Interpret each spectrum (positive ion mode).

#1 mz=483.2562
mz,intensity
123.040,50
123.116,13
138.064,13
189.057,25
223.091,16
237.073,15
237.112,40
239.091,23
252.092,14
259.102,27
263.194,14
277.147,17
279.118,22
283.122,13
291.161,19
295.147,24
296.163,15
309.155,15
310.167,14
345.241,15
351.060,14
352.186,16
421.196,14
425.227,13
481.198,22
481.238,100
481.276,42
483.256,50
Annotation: Low-mass fragments fit 123.116 C9H15+. No formula scored well. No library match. RT 13.6 min.

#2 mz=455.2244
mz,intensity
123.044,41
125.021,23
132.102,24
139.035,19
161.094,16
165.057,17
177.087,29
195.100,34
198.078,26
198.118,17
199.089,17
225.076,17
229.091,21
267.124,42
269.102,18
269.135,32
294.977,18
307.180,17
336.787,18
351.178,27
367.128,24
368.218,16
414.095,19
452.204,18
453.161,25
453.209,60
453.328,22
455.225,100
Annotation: Tentative composition C21H36NaO9+. This spectrum alone may not be enough to confirm it. RT 13.7 min.

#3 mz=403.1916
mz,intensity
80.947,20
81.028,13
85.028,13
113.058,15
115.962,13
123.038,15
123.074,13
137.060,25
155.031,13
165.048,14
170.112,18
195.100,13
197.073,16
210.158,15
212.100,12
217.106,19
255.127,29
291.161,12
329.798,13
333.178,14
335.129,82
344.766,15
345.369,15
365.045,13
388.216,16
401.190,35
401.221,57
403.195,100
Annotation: Neutral losses: C5H8 to 335.129. Low-mass fragments fit 85.028 C4H5O2+. No formula scored well. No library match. RT 13.6 min.

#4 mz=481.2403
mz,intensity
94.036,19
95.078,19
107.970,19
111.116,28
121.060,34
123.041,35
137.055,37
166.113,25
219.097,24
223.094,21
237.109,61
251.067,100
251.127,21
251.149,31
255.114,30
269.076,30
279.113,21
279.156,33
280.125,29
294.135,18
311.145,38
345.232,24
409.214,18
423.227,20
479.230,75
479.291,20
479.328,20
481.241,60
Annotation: Low-mass fragments fit 111.116 C8H15+. No formula scored well. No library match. RT 13.6 min.

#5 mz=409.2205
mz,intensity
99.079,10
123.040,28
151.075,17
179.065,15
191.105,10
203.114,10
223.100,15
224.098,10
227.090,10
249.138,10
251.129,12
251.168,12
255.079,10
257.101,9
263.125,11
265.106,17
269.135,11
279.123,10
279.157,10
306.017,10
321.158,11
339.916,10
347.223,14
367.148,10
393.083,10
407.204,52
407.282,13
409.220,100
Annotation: Low-mass fragments fit 151.075 C9H11O2+. No formula scored well. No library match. RT 13.5 min.

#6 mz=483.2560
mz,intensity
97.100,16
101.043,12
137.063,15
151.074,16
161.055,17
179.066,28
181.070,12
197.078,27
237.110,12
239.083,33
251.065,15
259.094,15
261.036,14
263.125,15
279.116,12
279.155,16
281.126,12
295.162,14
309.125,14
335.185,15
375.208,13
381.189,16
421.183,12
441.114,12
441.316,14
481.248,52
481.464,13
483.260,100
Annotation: Low-mass fragments fit 97.100 C7H13+. No formula scored well. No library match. RT 13.7 min.

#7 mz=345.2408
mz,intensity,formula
81.030,45,
95.042,6,
95.080,8,
101.067,6,
104.990,6,
107.085,11,C8H11+
109.094,7,
125.059,28,C7H9O2+
126.060,9,
133.098,14,
137.059,6,C8H9O2+
143.072,6,
163.150,13,
179.109,9,
197.080,14,
207.107,6,
227.072,9,
243.173,100,C17H23O+
245.174,12,
284.044,6,
287.153,8,
304.022,10,
307.119,7,
313.754,6,
320.987,6,
343.177,13,
343.227,13,
345.241,28,C22H33O3+ precursor
Annotation: Tentative composition C22H33O3+. Confidence 0.66. RT 13.5 min.

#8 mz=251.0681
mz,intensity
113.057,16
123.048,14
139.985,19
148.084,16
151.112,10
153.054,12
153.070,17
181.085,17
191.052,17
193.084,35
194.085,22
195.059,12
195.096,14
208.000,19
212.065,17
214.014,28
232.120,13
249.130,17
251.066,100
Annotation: Tentative composition C14H12NaO3+. Another ion of the same compound would help confirm this. RT 13.7 min.

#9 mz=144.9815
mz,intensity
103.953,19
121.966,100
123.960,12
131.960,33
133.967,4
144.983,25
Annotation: Reads as inorganic or metal-containing ion. Confidence 0.80. RT 13.5 min.

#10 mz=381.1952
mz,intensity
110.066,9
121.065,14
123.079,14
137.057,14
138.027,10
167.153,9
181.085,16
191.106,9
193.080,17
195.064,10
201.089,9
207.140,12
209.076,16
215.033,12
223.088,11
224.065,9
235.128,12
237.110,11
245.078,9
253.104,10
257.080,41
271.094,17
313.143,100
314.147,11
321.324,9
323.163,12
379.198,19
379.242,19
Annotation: Low-mass fragments fit 167.153 C10H19N2+, 121.065 C8H9O+. No formula scored well. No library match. RT 13.7 min.

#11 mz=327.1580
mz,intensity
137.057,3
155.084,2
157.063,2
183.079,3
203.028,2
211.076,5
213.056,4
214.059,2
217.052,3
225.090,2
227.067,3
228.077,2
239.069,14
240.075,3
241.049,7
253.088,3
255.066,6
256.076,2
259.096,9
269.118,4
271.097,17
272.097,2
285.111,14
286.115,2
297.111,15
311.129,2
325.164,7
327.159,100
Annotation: Composition C20H23O4+; not identified further. A better scan would help confirm this. RT 13.5 min.

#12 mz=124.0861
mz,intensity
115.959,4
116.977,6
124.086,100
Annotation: Tentative composition C6H10N3+. A better scan would help confirm this. RT 13.7 min.

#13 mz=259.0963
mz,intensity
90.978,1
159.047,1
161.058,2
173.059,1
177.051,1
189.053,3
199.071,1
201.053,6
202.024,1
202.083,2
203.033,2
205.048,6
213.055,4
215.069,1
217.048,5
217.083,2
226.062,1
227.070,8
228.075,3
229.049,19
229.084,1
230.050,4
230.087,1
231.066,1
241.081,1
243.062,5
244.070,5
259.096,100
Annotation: Composition C15H15O4+; not identified further. A better scan would help confirm this. RT 13.6 min.

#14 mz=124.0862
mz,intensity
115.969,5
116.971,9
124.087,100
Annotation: Tentative composition C6H10N3+. RT 13.7 min.

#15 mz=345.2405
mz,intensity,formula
81.030,64,C3H6NaO+
123.044,8,C7H7O2+
125.059,45,C7H9O2+
135.115,10,C10H15+
137.058,8,
139.077,8,
149.129,8,
163.145,13,
165.051,8,C7H10NaO3+
165.138,13,
170.056,8,
181.069,8,
183.100,15,C10H15O3+
197.084,8,
203.180,9,
207.142,9,
221.108,8,
225.168,8,
227.192,8,
243.172,100,C17H23O+
244.175,12,
261.016,9,
261.186,16,
268.112,10,
273.183,8,
287.138,8,
305.099,12,
343.176,30,
Annotation: Tentative composition C20H34NaO3+. A better scan would help confirm this. Confidence 0.82. RT 13.5 min.

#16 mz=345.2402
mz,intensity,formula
81.031,94,C3H6NaO+
83.085,8,C6H11+
95.086,6,C7H11+
109.098,11,
125.057,30,C5H10NaO2+
126.060,6,
135.115,11,C10H15+
143.105,10,C8H15O2+
153.086,6,
161.125,7,
163.150,16,
183.102,9,C10H15O3+
192.056,6,
197.078,6,
213.103,9,
228.077,7,
236.937,7,
243.173,100,C17H23O+
244.174,15,
246.088,7,
265.114,7,
271.119,10,
283.106,6,
288.010,7,
304.062,10,
343.132,9,
343.226,11,
345.237,51,C20H34NaO3+ precursor
Annotation: Tentative composition C20H34NaO3+. A better scan would help confirm this. Confidence 0.81. RT 13.5 min.

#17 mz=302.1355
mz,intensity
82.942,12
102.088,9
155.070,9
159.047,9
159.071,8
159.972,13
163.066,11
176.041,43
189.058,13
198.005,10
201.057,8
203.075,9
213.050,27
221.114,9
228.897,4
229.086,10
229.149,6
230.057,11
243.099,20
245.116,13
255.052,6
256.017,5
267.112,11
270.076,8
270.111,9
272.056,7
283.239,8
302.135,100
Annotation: Tentative composition C15H21NNaO4+. RT 13.6 min.

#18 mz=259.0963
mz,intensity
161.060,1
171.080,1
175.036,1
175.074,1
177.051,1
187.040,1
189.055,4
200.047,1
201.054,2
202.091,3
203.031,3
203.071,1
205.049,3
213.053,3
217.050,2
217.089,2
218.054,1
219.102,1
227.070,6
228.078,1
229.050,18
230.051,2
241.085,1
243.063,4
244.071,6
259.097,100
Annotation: Neutral losses: CH4O to 227.070, C2H6O to 213.053. No formula scored well. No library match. RT 13.6 min.

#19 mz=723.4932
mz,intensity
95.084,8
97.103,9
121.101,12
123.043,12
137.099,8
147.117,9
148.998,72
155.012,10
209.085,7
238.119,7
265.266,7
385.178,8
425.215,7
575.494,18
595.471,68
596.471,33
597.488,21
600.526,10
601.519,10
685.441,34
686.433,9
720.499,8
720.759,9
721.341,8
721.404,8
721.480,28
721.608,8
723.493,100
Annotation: Tentative composition C39H73NaO8P+. A better scan would help confirm this. RT 13.5 min.

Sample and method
Source: Citrus sinensis
Mass spectrometer: maXis 4G
Preparation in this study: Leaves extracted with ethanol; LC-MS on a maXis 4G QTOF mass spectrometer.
Extract: ethanol
Material: leaf
Method: maXis 4G LC-MS
Project: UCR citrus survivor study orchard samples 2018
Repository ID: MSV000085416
